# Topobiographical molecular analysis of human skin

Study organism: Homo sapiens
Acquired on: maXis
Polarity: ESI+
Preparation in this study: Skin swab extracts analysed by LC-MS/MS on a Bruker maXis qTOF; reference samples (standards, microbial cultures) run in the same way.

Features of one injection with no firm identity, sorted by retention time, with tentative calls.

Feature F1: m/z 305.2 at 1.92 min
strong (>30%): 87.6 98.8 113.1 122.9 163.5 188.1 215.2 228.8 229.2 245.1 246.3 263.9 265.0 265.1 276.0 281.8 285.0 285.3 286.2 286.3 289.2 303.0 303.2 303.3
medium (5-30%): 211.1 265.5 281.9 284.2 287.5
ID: Best ion formula, uncertain: C18H34NaO2+. Another ion of the same compound would help confirm this.

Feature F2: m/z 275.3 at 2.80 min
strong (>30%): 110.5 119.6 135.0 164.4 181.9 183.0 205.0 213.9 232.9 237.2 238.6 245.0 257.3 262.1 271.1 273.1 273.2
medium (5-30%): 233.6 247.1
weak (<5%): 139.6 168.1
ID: Best ion formula, uncertain: C16H35O3+. Another ion of the same compound would help confirm this.

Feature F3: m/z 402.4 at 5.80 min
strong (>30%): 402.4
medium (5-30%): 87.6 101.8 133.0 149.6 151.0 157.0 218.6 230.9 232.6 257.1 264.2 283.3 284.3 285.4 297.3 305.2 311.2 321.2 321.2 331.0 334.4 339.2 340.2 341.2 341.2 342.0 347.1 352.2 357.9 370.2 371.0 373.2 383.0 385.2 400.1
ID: Best ion formula, uncertain: C23H48NO4+. A better scan would help confirm this.

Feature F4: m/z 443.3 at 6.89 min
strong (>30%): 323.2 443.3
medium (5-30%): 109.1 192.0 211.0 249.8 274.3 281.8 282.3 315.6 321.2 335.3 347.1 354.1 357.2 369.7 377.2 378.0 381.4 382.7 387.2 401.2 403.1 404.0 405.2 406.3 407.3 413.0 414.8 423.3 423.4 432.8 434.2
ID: The ion is C23H48NaO6+. Another ion of the same compound would help confirm this.

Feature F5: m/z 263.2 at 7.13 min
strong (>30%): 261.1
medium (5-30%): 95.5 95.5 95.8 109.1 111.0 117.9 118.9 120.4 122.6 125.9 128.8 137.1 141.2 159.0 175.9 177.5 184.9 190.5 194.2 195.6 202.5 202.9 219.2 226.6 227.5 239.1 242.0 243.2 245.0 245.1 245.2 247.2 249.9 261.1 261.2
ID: Best ion formula, uncertain: C18H31O+. A better scan would help confirm this.

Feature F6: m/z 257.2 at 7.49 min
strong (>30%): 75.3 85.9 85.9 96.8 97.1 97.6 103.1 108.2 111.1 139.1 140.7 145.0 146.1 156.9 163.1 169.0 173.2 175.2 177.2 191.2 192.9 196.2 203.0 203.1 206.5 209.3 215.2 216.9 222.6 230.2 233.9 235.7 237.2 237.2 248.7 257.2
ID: Best ion formula, uncertain: C16H33O2+. A better scan would help confirm this.

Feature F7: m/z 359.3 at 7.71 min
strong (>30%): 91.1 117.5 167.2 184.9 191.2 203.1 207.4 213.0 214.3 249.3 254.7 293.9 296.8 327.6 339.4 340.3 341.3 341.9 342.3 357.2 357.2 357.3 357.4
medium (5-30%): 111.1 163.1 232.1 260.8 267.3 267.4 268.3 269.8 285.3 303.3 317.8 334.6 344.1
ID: The ion is C21H43O4+. A better scan would help confirm this.

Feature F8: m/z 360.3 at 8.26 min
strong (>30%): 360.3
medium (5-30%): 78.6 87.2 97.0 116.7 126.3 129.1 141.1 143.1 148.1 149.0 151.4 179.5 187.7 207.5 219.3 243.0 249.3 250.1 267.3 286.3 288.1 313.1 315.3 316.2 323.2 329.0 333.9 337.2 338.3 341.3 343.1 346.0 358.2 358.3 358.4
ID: The ion is C24H42NO+. A better scan would help confirm this.

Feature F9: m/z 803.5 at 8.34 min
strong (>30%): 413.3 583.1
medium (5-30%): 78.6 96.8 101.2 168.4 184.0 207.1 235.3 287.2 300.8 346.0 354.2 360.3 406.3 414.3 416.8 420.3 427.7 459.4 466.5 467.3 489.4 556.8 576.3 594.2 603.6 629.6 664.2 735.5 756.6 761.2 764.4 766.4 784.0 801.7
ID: Best ion formula, uncertain: C48H76NaO8+. A better scan would help confirm this.
